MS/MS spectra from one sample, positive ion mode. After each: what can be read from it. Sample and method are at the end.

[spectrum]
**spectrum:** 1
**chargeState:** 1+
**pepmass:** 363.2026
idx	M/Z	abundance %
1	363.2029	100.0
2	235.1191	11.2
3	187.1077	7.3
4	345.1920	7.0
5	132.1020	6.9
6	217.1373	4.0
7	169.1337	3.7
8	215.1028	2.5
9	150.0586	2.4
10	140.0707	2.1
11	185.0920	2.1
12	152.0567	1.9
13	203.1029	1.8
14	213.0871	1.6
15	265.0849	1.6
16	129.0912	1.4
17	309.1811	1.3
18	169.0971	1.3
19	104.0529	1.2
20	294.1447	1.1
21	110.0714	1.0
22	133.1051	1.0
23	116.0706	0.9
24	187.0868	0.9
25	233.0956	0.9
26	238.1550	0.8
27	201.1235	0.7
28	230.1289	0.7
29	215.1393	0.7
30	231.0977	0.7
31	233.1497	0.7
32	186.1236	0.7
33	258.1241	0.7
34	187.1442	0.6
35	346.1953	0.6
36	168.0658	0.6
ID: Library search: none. Formula candidates: C18H27N4O4+ (78% of fragment height). The first would be C18H26N4O4 as [M+H]+. Neutral losses: H2O to 345.1920. Small ions: 169.1337 C9H17N2O+, 140.0707 C7H10NO2+, 132.1020 C6H14NO2+. Elutes at 1.1 min.

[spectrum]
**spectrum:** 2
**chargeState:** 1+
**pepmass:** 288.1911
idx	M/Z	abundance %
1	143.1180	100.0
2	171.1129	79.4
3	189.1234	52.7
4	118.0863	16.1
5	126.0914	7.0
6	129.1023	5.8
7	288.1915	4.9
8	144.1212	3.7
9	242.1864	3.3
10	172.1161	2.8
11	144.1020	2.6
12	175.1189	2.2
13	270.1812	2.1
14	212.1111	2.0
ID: Likely formula C13H25N3O4 ([M+H]+, ion C13H26N3O4+). Elutes at 1.1 min.
Structure candidates for C13H25N3O4 [M+H]+, most likely first: Gly-Leu-Val, CC(C)CC(NC(=O)CN)C(=O)NC(C(=O)O)C(C)C (6%); Gly-Ile-Val, CCC(C)C(NC(=O)CN)C(=O)NC(C(=O)O)C(C)C (4%); something else (90%)

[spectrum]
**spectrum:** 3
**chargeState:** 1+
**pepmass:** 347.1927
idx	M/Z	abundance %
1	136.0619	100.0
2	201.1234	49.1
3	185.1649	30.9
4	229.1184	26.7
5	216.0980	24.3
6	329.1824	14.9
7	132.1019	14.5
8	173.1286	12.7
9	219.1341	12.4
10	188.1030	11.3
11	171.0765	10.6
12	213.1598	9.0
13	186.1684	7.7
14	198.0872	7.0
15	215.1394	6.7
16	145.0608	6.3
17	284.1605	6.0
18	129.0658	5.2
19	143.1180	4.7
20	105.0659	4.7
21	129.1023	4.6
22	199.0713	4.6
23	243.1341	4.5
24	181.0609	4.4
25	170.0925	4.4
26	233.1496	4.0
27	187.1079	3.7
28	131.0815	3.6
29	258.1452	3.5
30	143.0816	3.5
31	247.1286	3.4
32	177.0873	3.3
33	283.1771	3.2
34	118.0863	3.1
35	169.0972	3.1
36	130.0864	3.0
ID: Ion formula probably C14H27N4O6+. Elutes at 0.7 min.
Structure candidates for C14H26N4O6 [M+H]+, most likely first: Gln-Ser-Leu, CC(C)CC(NC(=O)C(CO)NC(=O)C(N)CCC(N)=O)C(=O)O (11%); Ser-Gln-Leu, CC(C)CC(NC(=O)C(CCC(N)=O)NC(=O)C(N)CO)C(=O)O (7%); Gln-Ser-Ile, CCC(C)C(NC(=O)C(CO)NC(=O)C(N)CCC(N)=O)C(=O)O (7%); something else (75%)

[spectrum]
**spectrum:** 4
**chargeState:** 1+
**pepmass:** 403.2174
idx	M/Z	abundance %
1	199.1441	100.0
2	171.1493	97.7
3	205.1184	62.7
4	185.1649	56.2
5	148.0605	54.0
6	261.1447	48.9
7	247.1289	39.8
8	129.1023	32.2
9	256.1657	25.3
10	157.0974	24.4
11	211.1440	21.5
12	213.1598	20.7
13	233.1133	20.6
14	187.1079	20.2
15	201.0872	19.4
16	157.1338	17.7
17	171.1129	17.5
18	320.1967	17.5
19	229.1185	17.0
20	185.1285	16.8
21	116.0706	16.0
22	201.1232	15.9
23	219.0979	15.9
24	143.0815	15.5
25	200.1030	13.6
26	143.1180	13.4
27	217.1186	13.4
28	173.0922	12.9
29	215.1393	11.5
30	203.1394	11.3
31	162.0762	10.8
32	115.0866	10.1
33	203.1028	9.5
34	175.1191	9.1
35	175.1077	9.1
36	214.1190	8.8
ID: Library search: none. No formula scored well. Small ions: 171.1493 C9H19N2O+, 148.0605 C5H10NO4+, 129.1023 C6H13N2O+. Elutes at 0.7 min.

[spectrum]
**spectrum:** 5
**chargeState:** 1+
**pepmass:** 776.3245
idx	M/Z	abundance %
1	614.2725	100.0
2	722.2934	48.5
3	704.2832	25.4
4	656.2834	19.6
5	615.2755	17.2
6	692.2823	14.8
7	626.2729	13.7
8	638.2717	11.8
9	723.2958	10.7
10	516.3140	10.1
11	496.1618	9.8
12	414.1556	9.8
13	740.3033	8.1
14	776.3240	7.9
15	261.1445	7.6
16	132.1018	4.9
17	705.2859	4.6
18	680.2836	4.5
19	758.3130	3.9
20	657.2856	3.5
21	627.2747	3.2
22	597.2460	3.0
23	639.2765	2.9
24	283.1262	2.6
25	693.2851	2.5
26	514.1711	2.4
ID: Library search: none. No formula scored well. Neutral losses: 3 H2O to 722.2934, C6H10O5 to 614.2725. Elutes at 1.0 min.

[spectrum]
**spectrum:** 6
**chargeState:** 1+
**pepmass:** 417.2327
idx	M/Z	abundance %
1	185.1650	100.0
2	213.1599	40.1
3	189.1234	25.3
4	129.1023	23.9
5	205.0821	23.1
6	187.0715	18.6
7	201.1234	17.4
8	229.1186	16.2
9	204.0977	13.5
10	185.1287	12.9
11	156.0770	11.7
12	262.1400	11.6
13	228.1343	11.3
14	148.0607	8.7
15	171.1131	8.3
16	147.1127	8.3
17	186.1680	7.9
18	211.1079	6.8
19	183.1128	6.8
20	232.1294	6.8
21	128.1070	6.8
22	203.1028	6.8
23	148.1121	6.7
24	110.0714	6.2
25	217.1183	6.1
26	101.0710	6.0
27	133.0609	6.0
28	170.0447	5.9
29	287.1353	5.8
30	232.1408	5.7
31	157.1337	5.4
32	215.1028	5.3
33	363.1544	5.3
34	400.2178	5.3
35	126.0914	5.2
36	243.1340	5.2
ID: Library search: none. No formula scored well. Small ions: 156.0770 C6H10N3O2+, 148.0607 C5H10NO4+, 129.1023 C6H13N2O+. Elutes at 0.9 min.

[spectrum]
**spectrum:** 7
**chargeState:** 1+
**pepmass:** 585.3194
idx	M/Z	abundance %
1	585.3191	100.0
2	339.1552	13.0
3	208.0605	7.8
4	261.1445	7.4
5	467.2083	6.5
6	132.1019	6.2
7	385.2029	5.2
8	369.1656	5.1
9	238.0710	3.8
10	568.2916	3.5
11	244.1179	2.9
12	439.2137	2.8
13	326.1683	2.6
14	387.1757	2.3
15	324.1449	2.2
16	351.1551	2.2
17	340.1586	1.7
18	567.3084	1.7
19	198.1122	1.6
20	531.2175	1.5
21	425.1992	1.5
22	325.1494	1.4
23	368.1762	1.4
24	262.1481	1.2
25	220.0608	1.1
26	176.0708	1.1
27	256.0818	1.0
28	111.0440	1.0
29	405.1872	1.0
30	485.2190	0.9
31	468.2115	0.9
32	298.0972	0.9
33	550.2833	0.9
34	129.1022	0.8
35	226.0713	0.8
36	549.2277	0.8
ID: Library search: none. No formula scored well. Neutral losses: NH3 to 568.2916, H2O to 567.3084. Small ions: 132.1019 C6H14NO2+, 129.1022 C6H13N2O+, 111.0440 C6H7O2+. Elutes at 1.0 min.

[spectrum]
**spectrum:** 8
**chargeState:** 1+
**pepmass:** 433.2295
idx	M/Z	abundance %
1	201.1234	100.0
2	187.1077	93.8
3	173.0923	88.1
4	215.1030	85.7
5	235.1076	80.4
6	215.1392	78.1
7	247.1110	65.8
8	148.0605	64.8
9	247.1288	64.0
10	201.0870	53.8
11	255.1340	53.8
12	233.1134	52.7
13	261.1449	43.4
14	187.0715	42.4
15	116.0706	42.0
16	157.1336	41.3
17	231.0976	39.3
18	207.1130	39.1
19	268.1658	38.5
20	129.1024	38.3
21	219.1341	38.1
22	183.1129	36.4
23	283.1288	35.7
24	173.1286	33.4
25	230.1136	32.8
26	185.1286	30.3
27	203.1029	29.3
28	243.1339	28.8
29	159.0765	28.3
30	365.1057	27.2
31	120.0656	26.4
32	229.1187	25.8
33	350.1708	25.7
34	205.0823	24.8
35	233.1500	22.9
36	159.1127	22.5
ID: Ion formula probably C18H33N4O8+. Elutes at 0.7 min.

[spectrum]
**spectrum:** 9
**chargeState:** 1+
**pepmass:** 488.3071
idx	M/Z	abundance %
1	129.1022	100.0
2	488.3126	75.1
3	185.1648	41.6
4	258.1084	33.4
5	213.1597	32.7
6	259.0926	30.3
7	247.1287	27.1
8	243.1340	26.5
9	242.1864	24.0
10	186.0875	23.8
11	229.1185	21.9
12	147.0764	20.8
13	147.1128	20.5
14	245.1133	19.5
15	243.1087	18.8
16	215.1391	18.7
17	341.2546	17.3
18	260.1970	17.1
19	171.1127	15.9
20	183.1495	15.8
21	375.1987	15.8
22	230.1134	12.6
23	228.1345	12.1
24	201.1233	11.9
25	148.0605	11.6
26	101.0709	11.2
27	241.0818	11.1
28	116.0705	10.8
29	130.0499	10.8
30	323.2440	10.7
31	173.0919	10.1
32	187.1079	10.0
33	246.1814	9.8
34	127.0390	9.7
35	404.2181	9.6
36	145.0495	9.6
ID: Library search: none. No formula scored well. Small ions: 147.1128 C6H15N2O2+, 147.0764 C5H11N2O3+, 129.1022 C6H13N2O+. Elutes at 0.6 min.

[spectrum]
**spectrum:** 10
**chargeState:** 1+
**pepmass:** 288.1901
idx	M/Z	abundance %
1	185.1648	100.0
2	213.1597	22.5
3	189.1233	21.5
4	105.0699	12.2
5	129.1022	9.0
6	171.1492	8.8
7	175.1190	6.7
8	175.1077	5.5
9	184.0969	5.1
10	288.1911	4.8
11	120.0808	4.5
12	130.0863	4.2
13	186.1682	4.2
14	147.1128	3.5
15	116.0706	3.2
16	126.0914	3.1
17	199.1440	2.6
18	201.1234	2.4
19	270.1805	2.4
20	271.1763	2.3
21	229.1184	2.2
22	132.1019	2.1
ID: Ion formula probably C13H26N3O4+. Elutes at 0.6 min.

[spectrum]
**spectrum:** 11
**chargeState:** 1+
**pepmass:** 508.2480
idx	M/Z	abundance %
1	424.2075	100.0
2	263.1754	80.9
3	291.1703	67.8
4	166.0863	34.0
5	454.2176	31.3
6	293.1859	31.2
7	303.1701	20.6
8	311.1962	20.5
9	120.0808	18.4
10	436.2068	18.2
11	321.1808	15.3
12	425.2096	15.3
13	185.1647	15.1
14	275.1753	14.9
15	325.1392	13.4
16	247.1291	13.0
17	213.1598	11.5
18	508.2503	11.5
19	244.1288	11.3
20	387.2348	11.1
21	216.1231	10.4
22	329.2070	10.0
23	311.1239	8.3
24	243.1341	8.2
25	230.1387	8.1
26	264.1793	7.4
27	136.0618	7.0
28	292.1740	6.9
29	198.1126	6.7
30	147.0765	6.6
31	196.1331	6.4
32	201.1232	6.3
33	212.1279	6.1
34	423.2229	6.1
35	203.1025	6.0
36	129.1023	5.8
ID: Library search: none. No formula scored well. Small ions: 147.0765 C5H11N2O3+, 136.0618 C5H6N5+, 120.0808 C8H10N+. Often a marker: 120.0808 (phenylalanine immonium); isomers are possible. Elutes at 0.6 min.

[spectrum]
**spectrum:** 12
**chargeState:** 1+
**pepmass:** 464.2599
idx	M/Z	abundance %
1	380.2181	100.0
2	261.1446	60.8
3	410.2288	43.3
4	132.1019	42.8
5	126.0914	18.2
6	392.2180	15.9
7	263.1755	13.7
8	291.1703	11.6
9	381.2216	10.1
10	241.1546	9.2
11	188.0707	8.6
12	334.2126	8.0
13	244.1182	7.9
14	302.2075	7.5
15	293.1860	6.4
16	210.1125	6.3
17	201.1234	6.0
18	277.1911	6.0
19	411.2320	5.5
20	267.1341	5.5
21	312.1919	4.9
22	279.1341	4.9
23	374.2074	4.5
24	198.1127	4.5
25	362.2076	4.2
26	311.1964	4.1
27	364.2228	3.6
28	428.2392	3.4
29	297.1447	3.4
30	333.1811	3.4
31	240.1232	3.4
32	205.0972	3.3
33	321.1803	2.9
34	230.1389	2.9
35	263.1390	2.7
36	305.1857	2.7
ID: Likely formula C20H37N3O9 ([M+H]+, ion C20H38N3O9+). A better scan would help confirm this. Elutes at 1.0 min.

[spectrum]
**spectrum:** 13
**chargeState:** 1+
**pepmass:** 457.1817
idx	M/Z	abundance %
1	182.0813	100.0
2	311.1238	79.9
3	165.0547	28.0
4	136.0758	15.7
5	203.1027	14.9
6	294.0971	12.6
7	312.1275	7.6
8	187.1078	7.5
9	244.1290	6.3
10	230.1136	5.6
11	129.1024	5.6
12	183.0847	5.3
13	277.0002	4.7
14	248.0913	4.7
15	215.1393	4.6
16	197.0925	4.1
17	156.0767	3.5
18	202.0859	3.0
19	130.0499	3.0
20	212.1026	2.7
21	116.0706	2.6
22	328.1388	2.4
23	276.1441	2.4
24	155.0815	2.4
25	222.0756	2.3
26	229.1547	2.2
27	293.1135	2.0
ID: Ion formula probably C20H29N2O10+. Elutes at 0.9 min.

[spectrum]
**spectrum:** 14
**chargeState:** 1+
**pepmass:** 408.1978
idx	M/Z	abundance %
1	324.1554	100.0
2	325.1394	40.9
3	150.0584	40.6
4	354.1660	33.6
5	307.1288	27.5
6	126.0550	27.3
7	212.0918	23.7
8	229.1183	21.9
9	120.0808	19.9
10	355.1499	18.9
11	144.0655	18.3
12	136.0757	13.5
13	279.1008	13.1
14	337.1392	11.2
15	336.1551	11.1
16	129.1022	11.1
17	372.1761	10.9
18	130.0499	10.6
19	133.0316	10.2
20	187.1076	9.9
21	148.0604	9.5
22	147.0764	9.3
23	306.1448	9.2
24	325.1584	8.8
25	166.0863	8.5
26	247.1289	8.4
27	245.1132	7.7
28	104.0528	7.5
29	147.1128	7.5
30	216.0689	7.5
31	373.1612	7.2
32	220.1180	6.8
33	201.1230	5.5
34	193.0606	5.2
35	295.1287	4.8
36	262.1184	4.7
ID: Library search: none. No formula scored well. Neutral losses: 2 H2O to 372.1761, 3 H2O to 354.1660. Small ions: 144.0655 C6H10NO3+, 126.0550 C6H8NO2+, 120.0808 C8H10N+. Often a marker: 120.0808 (phenylalanine immonium); isomers are possible. Elutes at 0.6 min.

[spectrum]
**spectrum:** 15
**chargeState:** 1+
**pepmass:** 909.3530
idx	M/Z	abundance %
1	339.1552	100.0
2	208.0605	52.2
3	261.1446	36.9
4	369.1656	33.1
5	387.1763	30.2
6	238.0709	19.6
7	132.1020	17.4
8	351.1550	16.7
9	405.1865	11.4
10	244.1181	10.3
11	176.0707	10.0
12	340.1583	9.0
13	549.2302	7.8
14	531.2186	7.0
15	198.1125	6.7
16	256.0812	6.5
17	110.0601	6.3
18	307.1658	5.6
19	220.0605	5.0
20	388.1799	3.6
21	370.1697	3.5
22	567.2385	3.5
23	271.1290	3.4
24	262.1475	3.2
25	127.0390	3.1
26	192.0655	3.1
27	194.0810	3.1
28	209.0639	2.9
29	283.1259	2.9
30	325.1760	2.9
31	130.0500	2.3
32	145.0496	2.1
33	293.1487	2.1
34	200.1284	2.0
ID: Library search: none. No formula scored well. Small ions: 132.1020 C6H14NO2+, 110.0601 C6H8NO+. Elutes at 1.0 min.

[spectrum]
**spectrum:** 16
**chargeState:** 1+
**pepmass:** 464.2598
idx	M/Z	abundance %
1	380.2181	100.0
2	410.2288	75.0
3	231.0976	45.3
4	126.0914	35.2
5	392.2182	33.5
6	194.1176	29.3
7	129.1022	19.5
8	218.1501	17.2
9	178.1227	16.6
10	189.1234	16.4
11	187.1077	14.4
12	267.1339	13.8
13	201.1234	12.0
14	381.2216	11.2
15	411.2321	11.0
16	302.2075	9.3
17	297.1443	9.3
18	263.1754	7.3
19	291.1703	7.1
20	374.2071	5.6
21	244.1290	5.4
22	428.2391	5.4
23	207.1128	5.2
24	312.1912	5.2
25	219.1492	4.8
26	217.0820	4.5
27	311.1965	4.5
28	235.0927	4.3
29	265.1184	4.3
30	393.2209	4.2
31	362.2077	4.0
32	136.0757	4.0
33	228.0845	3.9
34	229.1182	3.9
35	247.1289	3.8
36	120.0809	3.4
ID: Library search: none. No formula scored well. Neutral losses: 3 H2O to 410.2288. Small ions: 129.1022 C6H13N2O+, 126.0914 C7H12NO+. Elutes at 0.6 min.

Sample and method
Mass spectrometer: Q Exactive
Study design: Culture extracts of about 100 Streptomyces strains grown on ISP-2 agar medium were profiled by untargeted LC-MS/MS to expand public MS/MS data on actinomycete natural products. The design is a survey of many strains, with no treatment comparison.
Run type: pooled QC
Method: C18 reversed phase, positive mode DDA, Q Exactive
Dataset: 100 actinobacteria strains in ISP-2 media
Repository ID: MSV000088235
